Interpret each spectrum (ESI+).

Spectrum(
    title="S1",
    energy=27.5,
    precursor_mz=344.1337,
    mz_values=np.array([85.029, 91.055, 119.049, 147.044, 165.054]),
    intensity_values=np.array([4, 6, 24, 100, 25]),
    annotation=["", "C7H7+", "C8H7O+", "C9H7O2+", "C9H9O3+"]
)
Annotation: Tentatively Coumaroyl Hexoside, O=C(C=Cc1ccc(O)cc1)OC1OC(CO)C(O)C(O)C1O or a related isomer (C15H18O8, [M+NH4]+). (p = 0.56).
Structure candidates for C15H18O8 [M+NH4]+, most likely first: Coumaroyl Hexoside, O=C(C=Cc1ccc(O)cc1)OC1OC(CO)C(O)C(O)C1O 0.56; O=C(C=Cc1ccccc1O)OC1OC(CO)C(O)C(O)C1O 0.05; O=C(C=Cc1ccc(O)cc1)OCC1OC(O)C(O)C(O)C1O 0.04; O=C(O)C=Cc1ccc(OC2OC(CO)C(O)C(O)C2O)cc1 0.04; other 0.31

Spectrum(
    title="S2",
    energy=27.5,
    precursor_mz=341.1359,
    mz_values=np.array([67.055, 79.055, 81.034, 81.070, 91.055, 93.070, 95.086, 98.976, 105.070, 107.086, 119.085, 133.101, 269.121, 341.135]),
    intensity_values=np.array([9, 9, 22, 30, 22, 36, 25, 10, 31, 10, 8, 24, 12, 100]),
    annotation=["C5H7+", "C6H7+", "C5H5O+", "C6H9+", "C7H7+", "C7H9+", "C7H11+", "", "C8H9+", "C8H11+", "C9H11+", "C10H13+", "", "C18H22NaO5+ (precursor)"]
)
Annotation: Best ion formula, uncertain: C18H22NaO5+. (p = 0.57).

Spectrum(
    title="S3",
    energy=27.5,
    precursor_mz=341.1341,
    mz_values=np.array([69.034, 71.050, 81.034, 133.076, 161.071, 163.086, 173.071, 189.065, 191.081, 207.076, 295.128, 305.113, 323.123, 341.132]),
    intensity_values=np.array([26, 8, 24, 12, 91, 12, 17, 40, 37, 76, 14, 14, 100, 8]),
    annotation=["C4H5O+", "C4H7O+", "C5H5O+", "C8H9N2+", "C9H9N2O+", "C9H11N2O+", "C10H9N2O+", "C10H9N2O2+", "C10H11N2O2+", "C10H11N2O3+", "C14H19N2O5+ (loss of CH2O2)", "C15H17N2O5+ (loss of 2 H2O)", "", "C15H21N2O7+ (precursor)"]
)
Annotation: C15H21N2O7+; most likely C15H20N2O7 as [M+H]+. No structure assigned. (p = 0.98).

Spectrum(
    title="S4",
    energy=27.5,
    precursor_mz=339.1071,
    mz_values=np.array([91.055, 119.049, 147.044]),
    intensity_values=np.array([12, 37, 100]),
    annotation=["C7H7+", "C8H7O+", "C9H7O2+"]
)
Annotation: Tentatively O=C(C=Cc1ccc(O)cc1)OC1CC(O)(C(=O)O)CC(O)C1O (C16H18O8, [M+H]+). (p = 0.50).
Structure candidates for C16H18O8 [M+H]+, most likely first: O=C(C=Cc1ccc(O)cc1)OC1CC(O)(C(=O)O)CC(O)C1O 0.50; 4-P-Coumaroylquinic acid, O=C(C=Cc1ccc(O)cc1)OC1C(O)CC(O)(C(=O)O)CC1O 0.12; other 0.38

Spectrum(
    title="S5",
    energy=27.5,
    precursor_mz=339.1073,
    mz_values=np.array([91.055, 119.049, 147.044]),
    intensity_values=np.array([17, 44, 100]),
    annotation=["C7H7+", "C8H7O+", "C9H7O2+"]
)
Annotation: Tentatively O=C(C=Cc1ccc(O)cc1)OC1CC(O)(C(=O)O)CC(O)C1O (C16H18O8, [M+H]+). (p = 0.50).
Structure candidates for C16H18O8 [M+H]+, most likely first: O=C(C=Cc1ccc(O)cc1)OC1CC(O)(C(=O)O)CC(O)C1O 0.50; 4-P-Coumaroylquinic acid, O=C(C=Cc1ccc(O)cc1)OC1C(O)CC(O)(C(=O)O)CC1O 0.12; other 0.38

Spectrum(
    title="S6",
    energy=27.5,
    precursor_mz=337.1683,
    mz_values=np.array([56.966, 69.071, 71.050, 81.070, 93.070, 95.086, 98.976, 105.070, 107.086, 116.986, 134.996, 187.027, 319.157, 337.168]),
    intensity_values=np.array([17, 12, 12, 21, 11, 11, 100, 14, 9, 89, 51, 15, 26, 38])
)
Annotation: Mass differences fit H2O to 319.157. Low-mass fragments fit 107.086 C8H11+, 105.070 C8H9+, 95.086 C7H11+, 93.070 C7H9+, 81.070 C6H9+, 71.050 C4H7O+, 69.071 C5H9+.

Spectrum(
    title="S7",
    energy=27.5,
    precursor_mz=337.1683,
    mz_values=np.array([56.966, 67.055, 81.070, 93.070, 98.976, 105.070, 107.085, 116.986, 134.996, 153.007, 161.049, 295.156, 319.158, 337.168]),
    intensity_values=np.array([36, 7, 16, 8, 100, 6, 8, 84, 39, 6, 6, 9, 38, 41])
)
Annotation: Mass differences fit H2O to 319.158. Low-mass fragments fit 107.085 C8H11+, 105.070 C8H9+, 93.070 C7H9+, 81.070 C6H9+.

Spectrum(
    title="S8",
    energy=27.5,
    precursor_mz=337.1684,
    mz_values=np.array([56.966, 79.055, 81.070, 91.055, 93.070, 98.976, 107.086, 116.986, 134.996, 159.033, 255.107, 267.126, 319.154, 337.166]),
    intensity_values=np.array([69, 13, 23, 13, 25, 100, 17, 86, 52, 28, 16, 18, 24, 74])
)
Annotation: Low-mass fragments fit 107.086 C8H11+, 93.070 C7H9+, 91.055 C7H7+, 81.070 C6H9+, 79.055 C6H7+.

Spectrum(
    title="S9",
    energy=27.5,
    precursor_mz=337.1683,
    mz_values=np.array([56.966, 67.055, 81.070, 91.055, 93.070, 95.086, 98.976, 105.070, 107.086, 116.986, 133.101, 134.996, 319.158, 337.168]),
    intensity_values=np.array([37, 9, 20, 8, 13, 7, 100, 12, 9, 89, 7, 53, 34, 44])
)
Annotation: Mass differences fit H2O to 319.158. Low-mass fragments fit 133.101 C10H13+, 107.086 C8H11+, 105.070 C8H9+, 95.086 C7H11+, 93.070 C7H9+, 91.055 C7H7+, 81.070 C6H9+, 67.055 C5H7+.

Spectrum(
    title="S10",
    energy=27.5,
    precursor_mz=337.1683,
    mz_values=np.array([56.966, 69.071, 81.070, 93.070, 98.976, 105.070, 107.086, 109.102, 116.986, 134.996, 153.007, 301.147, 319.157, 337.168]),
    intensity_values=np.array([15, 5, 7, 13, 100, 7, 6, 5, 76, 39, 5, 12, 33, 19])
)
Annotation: Mass differences fit H2O to 319.157, 2 H2O to 301.147. Low-mass fragments fit 107.086 C8H11+, 105.070 C8H9+, 93.070 C7H9+, 81.070 C6H9+.

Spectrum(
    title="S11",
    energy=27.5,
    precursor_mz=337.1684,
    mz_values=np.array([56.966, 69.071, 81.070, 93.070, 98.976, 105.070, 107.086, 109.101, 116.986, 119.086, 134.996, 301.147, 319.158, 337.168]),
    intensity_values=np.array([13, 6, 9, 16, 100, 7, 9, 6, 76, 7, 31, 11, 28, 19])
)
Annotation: Mass differences fit H2O to 319.158, 2 H2O to 301.147. Low-mass fragments fit 119.086 C9H11+, 109.101 C8H13+, 107.086 C8H11+, 105.070 C8H9+, 93.070 C7H9+, 81.070 C6H9+, 69.071 C5H9+.

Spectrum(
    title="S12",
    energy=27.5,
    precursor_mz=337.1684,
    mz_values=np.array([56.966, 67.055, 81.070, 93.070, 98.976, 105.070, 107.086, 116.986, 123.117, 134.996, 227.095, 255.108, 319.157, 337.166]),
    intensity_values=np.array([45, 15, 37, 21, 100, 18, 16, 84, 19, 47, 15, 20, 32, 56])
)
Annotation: Low-mass fragments fit 123.117 C9H15+, 107.086 C8H11+, 105.070 C8H9+, 93.070 C7H9+, 81.070 C6H9+, 67.055 C5H7+.

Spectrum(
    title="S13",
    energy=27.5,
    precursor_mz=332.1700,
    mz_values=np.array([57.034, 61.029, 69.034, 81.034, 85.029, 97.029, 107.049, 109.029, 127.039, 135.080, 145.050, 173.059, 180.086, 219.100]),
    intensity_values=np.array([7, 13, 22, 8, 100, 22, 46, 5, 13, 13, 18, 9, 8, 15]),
    annotation=["C3H5O+", "C2H5O2+", "C4H5O+", "C5H5O+", "C4H5O2+", "C5H5O2+", "C7H7O+", "C6H5O2+", "C6H7O3+", "C9H11O+", "C6H9O4+", "C11H9O2+", "C6H14NO5+", ""]
)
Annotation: Tentatively OCCCc1ccc(OC2OC(CO)C(O)C(O)C2O)cc1 or a related isomer (C15H22O7, [M+NH4]+). (p = 0.52).
Structure candidates for C15H22O7 [M+NH4]+, most likely first: OCCCc1ccc(OC2OC(CO)C(O)C(O)C2O)cc1 0.24; OCC1OC(OCCCc2ccc(O)cc2)C(O)C(O)C1O 0.04; other 0.72

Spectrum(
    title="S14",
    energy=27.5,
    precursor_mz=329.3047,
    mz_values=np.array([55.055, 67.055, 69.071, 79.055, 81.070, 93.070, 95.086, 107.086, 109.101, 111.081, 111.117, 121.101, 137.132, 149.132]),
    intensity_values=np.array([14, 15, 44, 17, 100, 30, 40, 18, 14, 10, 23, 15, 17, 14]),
    annotation=["C4H7+", "C5H7+", "C5H9+", "C6H7+", "C6H9+", "C7H9+", "C7H11+", "C8H11+", "C8H13+", "C7H11O+", "C8H15+", "C9H13+", "C10H17+", "C11H17+"]
)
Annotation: C20H41O3+; most likely C20H40O3 as [M+H]+. No structure assigned. (p = 0.75).

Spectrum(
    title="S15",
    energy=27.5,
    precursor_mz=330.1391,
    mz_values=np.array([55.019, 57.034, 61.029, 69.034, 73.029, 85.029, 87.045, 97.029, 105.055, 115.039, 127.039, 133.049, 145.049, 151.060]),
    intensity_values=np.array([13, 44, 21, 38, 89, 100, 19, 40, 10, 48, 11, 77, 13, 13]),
    annotation=["C3H3O+", "C3H5O+", "C2H5O2+", "C4H5O+", "C3H5O2+", "C4H5O2+", "C4H7O2+", "C5H5O2+", "C4H9O3+", "C5H7O3+", "C6H7O3+", "C5H9O4+", "C6H9O4+", "C5H11O5+"]
)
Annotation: Tentatively Glcp-(1<->1)-Xylp, OCC1OC(OC2OCC(O)C(O)C2O)C(O)C(O)C1O or a related isomer (C11H20O10, [M+NH4]+). Likely class: Organooxygen compounds. (p = 0.51).
Structure candidates for C11H20O10 [M+NH4]+, most likely first: Vicianose, OC1COC(OCC2OC(O)C(O)C(O)C2O)C(O)C1O 0.14; Glcp-(1<->1)-Xylp, OCC1OC(OC2OCC(O)C(O)C2O)C(O)C(O)C1O 0.07; Galactose-beta-1,4-xylose, OCC1OC(OC2COC(O)C(O)C2O)C(O)C(O)C1O 0.07; sambubiose, OCC1OC(O)C(OC2OCC(O)C(O)C2O)C(O)C1O 0.04; beta-Gal-(1->3)-Ara, OCC1OC(OC2C(O)COC(O)C2O)C(O)C(O)C1O 0.04; other 0.64

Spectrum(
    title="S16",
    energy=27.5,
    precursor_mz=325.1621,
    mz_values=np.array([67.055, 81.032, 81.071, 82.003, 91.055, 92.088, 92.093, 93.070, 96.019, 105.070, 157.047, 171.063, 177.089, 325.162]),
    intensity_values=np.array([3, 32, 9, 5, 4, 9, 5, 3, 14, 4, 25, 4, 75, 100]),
    annotation=["", "C3H6NaO+", "C6H9+", "", "C7H7+", "", "", "C7H9+", "", "C8H9+", "C5H10NaO4+", "C6H12NaO4+", "C9H14NaO2+", "C15H26NaO6+ (precursor)"]
)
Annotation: Best ion formula, uncertain: C15H26NaO6+. (p = 0.51).

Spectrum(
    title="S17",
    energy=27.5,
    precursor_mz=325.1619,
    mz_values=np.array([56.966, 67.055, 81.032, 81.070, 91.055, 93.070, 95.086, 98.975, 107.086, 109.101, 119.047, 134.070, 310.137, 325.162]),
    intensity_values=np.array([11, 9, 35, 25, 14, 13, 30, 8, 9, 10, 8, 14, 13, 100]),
    annotation=["", "C5H7+", "C3H6NaO+", "C6H9+", "C7H7+", "C7H9+", "C7H11+", "", "C8H11+", "C8H13+", "C6H8NaO+", "", "", "C15H26NaO6+ (precursor)"]
)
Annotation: Best ion formula, uncertain: C15H26NaO6+. (p = 0.83).

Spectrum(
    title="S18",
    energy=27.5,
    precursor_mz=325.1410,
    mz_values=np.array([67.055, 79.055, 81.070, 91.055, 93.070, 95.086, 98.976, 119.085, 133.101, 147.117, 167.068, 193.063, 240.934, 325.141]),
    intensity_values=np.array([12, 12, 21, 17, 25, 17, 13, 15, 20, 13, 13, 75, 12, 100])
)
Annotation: Candidate ion formulas, none certain: C13H26O7P+ (69% of fragment height); C18H22NaO4+ (74% of fragment height). If right, neutral C13H25O7P, [M+H]+. If C13H26O7P+: fragments: 193.063 C7H14O4P+, 147.117 C11H15+, 133.101 C10H13+, 119.085 C9H11+, 95.086 C7H11+, 93.070 C7H9+, 91.055 C7H7+, 81.070 C6H9+, 79.055 C6H7+, 67.055 C5H7+.

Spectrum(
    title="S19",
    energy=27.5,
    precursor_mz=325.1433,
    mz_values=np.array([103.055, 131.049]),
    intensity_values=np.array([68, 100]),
    annotation=["C8H7+", "C9H7O+"]
)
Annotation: C20H21O4+; most likely C20H20O4 as [M+H]+. No structure assigned. (p = 0.73).
Structure candidates for C20H20O4 [M+H]+, most likely first: butyl 4-[(E)-3-phenylprop-2-enoyl]oxybenzoate, CCCCOC(=O)c1ccc(OC(=O)C=Cc2ccccc2)cc1 0.37; C=CCc1cc(OC)c(OC(=O)C=Cc2ccccc2)c(OC)c1 0.06; 2-methylpropyl 2-[(E)-3-phenylprop-2-enoyl]oxybenzoate, CC(C)COC(=O)c1ccccc1OC(=O)C=Cc1ccccc1 0.05; 5-[4-[(E)-3-phenylprop-2-enoyl]phenoxy]pentanoic acid, O=C(O)CCCCOc1ccc(C(=O)C=Cc2ccccc2)cc1 0.04; other 0.48

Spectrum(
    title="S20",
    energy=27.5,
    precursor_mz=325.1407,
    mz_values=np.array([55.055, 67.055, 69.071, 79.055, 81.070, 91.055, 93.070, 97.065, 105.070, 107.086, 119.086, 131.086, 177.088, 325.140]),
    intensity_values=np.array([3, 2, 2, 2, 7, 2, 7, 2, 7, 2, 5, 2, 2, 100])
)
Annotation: Low-mass fragments fit 131.086 C10H11+, 119.086 C9H11+, 107.086 C8H11+, 105.070 C8H9+, 97.065 C6H9O+, 93.070 C7H9+, 91.055 C7H7+, 81.070 C6H9+, 79.055 C6H7+, 69.071 C5H9+, 67.055 C5H7+. Possible markers: 91.055 (benzyl or tropylium). Candidate ion formulas, none certain: C13H26O7P+ (74% of fragment height).

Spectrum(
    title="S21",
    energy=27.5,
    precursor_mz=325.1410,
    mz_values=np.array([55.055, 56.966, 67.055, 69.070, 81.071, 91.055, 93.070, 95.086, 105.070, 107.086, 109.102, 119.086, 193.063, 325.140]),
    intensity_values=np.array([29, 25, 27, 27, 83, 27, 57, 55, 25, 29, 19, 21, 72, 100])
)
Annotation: Candidate ion formulas, none certain: C13H26O7P+ (66% of fragment height). If right, neutral C13H25O7P, [M+H]+. If C13H26O7P+: fragment formulas: 193.063 C7H14O4P+, 119.086 C9H11+, 109.102 C8H13+, 107.086 C8H11+, 105.070 C8H9+, 95.086 C7H11+, 93.070 C7H9+, 91.055 C7H7+, 81.071 C6H9+, 69.070 C5H9+, 67.055 C5H7+, 55.055 C4H7+.

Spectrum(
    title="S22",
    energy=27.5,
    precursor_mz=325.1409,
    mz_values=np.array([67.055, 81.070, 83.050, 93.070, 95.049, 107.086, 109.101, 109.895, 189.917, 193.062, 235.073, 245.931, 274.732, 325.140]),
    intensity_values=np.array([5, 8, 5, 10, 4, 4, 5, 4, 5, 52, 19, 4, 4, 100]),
    annotation=["C5H7+", "C6H9+", "C5H7O+", "C7H9+", "C6H7O+", "C8H11+", "C8H13+", "", "", "C12H10NaO+", "C14H12NaO2+ (loss of C4H10O2)", "", "", "C18H22NaO4+ (precursor)"]
)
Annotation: Best ion formula, uncertain: C18H22NaO4+. (p = 0.61).

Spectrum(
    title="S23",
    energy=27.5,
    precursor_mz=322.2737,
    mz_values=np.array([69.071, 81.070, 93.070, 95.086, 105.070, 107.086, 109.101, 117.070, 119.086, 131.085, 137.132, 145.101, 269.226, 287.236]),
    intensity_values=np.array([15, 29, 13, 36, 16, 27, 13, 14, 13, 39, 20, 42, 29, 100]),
    annotation=["C5H9+", "C6H9+", "C7H9+", "C7H11+", "C8H9+", "C8H11+", "C8H13+", "C9H9+", "C9H11+", "C10H11+", "C10H17+", "C11H13+", "C20H29+ (loss of 2 H2O + NH3)", ""]
)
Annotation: C20H36NO2+; most likely C20H32O2 as [M+NH4]+. No structure assigned. (p = 1.00).

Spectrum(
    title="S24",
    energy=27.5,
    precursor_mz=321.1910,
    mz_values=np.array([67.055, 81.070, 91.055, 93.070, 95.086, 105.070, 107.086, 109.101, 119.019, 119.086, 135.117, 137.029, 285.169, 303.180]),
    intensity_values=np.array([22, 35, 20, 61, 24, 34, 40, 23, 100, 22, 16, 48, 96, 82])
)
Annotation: Mass differences fit H2O to 303.180, 2 H2O to 285.169. Low-mass fragments fit 119.086 C9H11+, 109.101 C8H13+, 107.086 C8H11+, 105.070 C8H9+, 95.086 C7H11+, 93.070 C7H9+, 91.055 C7H7+, 81.070 C6H9+. Possible markers: 91.055 (benzyl or tropylium).

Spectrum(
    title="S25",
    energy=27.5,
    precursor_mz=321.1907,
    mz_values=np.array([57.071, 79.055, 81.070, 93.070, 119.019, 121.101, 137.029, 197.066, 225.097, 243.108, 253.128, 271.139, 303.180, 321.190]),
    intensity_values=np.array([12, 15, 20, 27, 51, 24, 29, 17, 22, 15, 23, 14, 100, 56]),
    annotation=["C4H9+", "C6H7+", "C6H9+", "C7H9+", "", "C9H13+", "", "C6H13O7+", "C8H17O7+ (loss of C7H12)", "", "C10H21O7+ (loss of C5H8)", "", "C15H27O6+ (loss of H2O)", "C15H29O7+ (precursor)"]
)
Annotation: Best ion formula, uncertain: C15H29O7+. (p = 0.59).
Structure candidates for C15H28O7 [M+H]+, most likely first: COCC(CC1OC(C(OC)C(=O)O)CC(O)C1(C)C)OC 0.08; other 0.92

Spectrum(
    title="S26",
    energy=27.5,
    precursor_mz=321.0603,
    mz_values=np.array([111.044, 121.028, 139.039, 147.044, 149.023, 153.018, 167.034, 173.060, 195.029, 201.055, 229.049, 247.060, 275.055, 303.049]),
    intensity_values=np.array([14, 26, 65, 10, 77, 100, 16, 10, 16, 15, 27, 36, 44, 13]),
    annotation=["C6H7O2+", "C7H5O2+", "C7H7O3+", "C9H7O2+", "C8H5O3+", "C7H5O4+", "C8H7O4+", "C11H9O2+", "C9H7O5+", "C12H9O3+", "C13H9O4+ (loss of C2H4O4)", "C13H11O5+ (loss of C2H2O3)", "C14H11O6+ (loss of CH2O2)", ""]
)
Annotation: Tentatively Dihydromyricetin, O=C1c2c(O)cc(O)cc2OC(c2cc(O)c(O)c(O)c2)C1O (C15H12O8, [M+H]+). Likely class: Flavonoids. (p = 0.64).
Structure candidates for C15H12O8 [M+H]+, most likely first: Dihydromyricetin, O=C1c2c(O)cc(O)cc2OC(c2cc(O)c(O)c(O)c2)C1O 0.64; O=C1C(O)c2c(O)cc(O)cc2OC1c1ccc(O)c(O)c1O 0.15; O=C1c2c(O)cc(O)cc2OC(c2cc(O)c(O)cc2O)C1O 0.05; O=C1c2c(O)cc(O)cc2OC(c2c(O)cc(O)cc2O)C1O 0.05; other 0.11

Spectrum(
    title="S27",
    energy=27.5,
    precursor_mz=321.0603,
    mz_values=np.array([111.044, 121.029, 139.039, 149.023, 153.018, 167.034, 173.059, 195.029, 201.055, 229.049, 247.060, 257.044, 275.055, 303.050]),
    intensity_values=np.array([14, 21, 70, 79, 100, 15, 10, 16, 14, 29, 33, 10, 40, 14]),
    annotation=["C6H7O2+", "C7H5O2+", "C7H7O3+", "C8H5O3+", "C7H5O4+", "C8H7O4+", "C11H9O2+", "C9H7O5+", "C12H9O3+", "C13H9O4+ (loss of C2H4O4)", "C13H11O5+ (loss of C2H2O3)", "C14H9O5+ (loss of CH2O2 + H2O)", "C14H11O6+ (loss of CH2O2)", "C15H11O7+ (loss of H2O)"]
)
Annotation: Tentatively Dihydromyricetin, O=C1c2c(O)cc(O)cc2OC(c2cc(O)c(O)c(O)c2)C1O (C15H12O8, [M+H]+). Likely class: Flavonoids. (p = 0.63).
Structure candidates for C15H12O8 [M+H]+, most likely first: Dihydromyricetin, O=C1c2c(O)cc(O)cc2OC(c2cc(O)c(O)c(O)c2)C1O 0.63; O=C1C(O)c2c(O)cc(O)cc2OC1c1ccc(O)c(O)c1O 0.15; O=C1c2c(O)cc(O)cc2OC(c2cc(O)c(O)cc2O)C1O 0.05; O=C1c2c(O)cc(O)cc2OC(c2c(O)cc(O)cc2O)C1O 0.05; other 0.12

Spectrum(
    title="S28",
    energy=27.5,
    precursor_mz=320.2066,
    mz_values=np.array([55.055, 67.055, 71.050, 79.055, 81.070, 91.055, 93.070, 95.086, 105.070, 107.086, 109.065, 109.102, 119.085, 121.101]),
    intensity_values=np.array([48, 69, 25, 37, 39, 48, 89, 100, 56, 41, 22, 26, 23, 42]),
    annotation=["C4H7+", "C5H7+", "C4H7O+", "C6H7+", "C6H9+", "C7H7+", "C7H9+", "C7H11+", "C8H9+", "C8H11+", "C7H9O+", "C8H13+", "C9H11+", "C9H13+"]
)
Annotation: Best ion formula, uncertain: C15H30NO6+. (p = 0.83).

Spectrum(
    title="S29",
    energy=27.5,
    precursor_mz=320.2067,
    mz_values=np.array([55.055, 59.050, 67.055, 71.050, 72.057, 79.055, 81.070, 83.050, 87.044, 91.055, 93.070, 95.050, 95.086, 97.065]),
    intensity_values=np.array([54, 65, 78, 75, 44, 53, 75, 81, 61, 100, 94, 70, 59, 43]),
    annotation=["C4H7+", "C3H7O+", "C5H7+", "C4H7O+", "", "C6H7+", "C6H9+", "C5H7O+", "C4H7O2+", "C7H7+", "C7H9+", "C6H7O+", "C7H11+", "C6H9O+"]
)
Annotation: C15H30NO6+; most likely C15H26O6 as [M+NH4]+. No structure assigned. (p = 0.85).

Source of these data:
Source given for the study: Illicium henryi
MS platform: Q Exactive
Data set: Reference metabolome of Illicium henryi, several tissues, redundant spectra removed
